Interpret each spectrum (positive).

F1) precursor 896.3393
85.0289 100 C4H5O2+
105.0338 56 C7H5O+
91.0546 54 C7H7+
97.0287 41 C5H5O2+
145.0494 36 C6H9O4+
127.0390 29 C6H7O3+
69.0342 22 C4H5O+
267.0858 20 C13H15O6+
163.0598 12 C6H11O5+
325.1124 12 C12H21O10+
109.0286 10 C6H5O2+
81.0340 8 C5H5O+
123.0440 7 C7H7O2+
285.0959 6
99.0444 5 C5H7O2+
253.1067 5 C13H17O5+
73.0290 4
Assignment: C38H58NO23+; most likely C38H54O23 as [M+NH4]+. No structure assigned. Estimated probability 0.81. Energy setting: 27.5.
Ranked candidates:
  phyllaemblicin E, CC1COC2(CC1OC(=O)c1ccccc1)OC1CC(C(=O)OC3OC(CO)C(O)C(O)C3OC3OC(CO)C(O)C(O)C3OC3OCC(O)C(O)C3O)CC(O)C1(O)C2O as [M+NH4]+ (0.14)
  COC1C(OC2C(CO)OC(Oc3ccc(CC4NC(=O)C(=O)C4(C)C)cc3)C(O)C2O)OC(CO)C(OC2OC(CO)C(OC3OC(CO)C(O)C(O)C3O)C(O)C2O)C1O as [M+H]+ (0.04)
  something else (0.82)

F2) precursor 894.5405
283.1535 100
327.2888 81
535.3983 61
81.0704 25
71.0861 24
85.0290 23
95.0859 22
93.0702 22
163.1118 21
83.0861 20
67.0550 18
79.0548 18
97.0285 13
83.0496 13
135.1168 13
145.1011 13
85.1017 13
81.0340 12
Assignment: By mass alone: 163.1118 C11H15O+, 145.1011 C11H13+, 135.1168 C10H15+, 97.0285 C5H5O2+, 95.0859 C7H11+, 93.0702 C7H9+, 85.1017 C6H13+, 85.0290 C4H5O2+, 83.0861 C6H11+, 83.0496 C5H7O+, 81.0704 C6H9+, 81.0340 C5H5O+, 79.0548 C6H7+, 71.0861 C5H11+. Energy setting: 27.5.

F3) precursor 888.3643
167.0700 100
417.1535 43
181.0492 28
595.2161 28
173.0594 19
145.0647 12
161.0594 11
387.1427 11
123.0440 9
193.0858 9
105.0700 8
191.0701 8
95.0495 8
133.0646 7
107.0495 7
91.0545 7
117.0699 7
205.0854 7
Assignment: By mass alone: 123.0440 C7H7O2+, 117.0699 C9H9+, 107.0495 C7H7O+, 105.0700 C8H9+, 95.0495 C6H7O+, 91.0545 C7H7+. Energy setting: 27.5.

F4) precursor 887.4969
887.4957 100 precursor
469.2046 13 C21H34NaO10+
97.0285 8 C5H5O2+
81.0705 7 C6H9+
85.0289 6 C4H5O2+
659.3561 6
631.2604 6 C27H44NaO15+
405.1365 5 C15H26NaO11+
69.0342 5 C4H5O+
73.0291 4 C3H5O2+
347.0955 4 C12H20NaO10+
497.3084 4 C25H46NaO8+
725.4366 3
91.0397 2 C3H7O3+
81.0338 2 C5H5O+
95.0859 2 C7H11+
67.0550 2 C5H7+
365.1081 1 C14H21O11+
Assignment: C43H76NaO17+; most likely C43H76O17 as [M+Na]+. No structure assigned. Estimated probability 0.74. Energy setting: 27.5.

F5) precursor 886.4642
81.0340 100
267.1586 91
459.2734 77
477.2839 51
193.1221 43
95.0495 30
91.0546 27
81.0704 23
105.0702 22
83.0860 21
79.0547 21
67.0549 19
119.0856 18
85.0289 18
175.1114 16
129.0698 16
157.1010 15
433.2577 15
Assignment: By mass alone: 157.1010 C12H13+, 129.0698 C10H9+, 119.0856 C9H11+, 105.0702 C8H9+, 95.0495 C6H7O+, 91.0546 C7H7+, 85.0289 C4H5O2+, 83.0860 C6H11+, 81.0704 C6H9+, 81.0340 C5H5O+, 79.0547 C6H7+, 67.0549 C5H7+. Possible markers: 91.0546 (benzyl or tropylium). Energy setting: 27.5.

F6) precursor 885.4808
885.4801 100 precursor
467.1880 11 C21H32NaO10+
97.0286 9 C5H5O2+
85.0289 8 C4H5O2+
629.2408 7 C27H42NaO15+
405.1361 7 C15H26NaO11+
73.0290 6 C3H5O2+
497.3073 5 C25H46NaO8+
69.0341 5 C4H5O+
659.3604 5 C31H56NaO13+
91.0393 4 C3H7O3+
101.0235 3 C4H5O3+
81.0339 3 C5H5O+
81.0705 3 C6H9+
347.0933 3
243.0830 2
127.0388 2 C6H7O3+
723.4261 2
Assignment: C43H74NaO17+; most likely C43H74O17 as [M+Na]+. No structure assigned. Estimated probability 0.81. Energy setting: 27.5.

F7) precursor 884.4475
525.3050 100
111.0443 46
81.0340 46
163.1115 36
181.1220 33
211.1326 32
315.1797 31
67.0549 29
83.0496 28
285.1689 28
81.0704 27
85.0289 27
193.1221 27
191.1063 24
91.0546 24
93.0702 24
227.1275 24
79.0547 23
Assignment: By mass alone: 111.0443 C6H7O2+, 93.0702 C7H9+, 91.0546 C7H7+, 85.0289 C4H5O2+, 83.0496 C5H7O+, 81.0704 C6H9+, 81.0340 C5H5O+, 79.0547 C6H7+, 67.0549 C5H7+. Possible markers: 91.0546 (benzyl or tropylium). Energy setting: 27.5.

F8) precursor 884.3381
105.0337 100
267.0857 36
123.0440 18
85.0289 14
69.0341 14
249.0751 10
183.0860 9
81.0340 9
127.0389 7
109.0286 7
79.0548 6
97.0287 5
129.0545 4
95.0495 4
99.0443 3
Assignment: By mass alone: 127.0389 C6H7O3+, 123.0440 C7H7O2+, 109.0286 C6H5O2+, 97.0287 C5H5O2+, 85.0289 C4H5O2+, 81.0340 C5H5O+, 79.0548 C6H7+, 69.0341 C4H5O+. Energy setting: 27.5.

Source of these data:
Organism listed for the study: Prunus persica
MS platform: Q Exactive
Dataset: Reference metabolome of Prunus persica, several tissues, redundant spectra removed
